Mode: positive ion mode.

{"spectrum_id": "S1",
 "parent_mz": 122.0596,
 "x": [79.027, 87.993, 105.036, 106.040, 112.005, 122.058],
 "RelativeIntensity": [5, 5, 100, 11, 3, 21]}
Composition C7H8NO+; not identified further. A better scan would help confirm this. tR 373 s.

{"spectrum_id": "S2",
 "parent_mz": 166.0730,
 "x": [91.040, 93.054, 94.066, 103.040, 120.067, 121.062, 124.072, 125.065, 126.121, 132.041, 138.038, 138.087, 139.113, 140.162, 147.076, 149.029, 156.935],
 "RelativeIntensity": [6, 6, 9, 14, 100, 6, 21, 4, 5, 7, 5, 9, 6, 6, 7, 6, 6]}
Mass differences fit CH2O2 to 120.067. tR 547 s.

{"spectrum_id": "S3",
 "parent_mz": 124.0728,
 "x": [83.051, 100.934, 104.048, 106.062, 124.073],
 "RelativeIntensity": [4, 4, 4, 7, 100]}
Tentative composition C5H11NNaO+. tR 539 s.

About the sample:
Organism listed for the study: Homo sapiens
MS platform: maXis
Sample metadata: material: culture supernatant; medium: tryptic soy broth; method: C18 reverse phase, positive ESI, maXis Impact HD; setting: aerobic; strain: Actinomyces gerencseriae F0344; extract: SPE, 100% methanol elution
Project: HMP cultures full set
Repository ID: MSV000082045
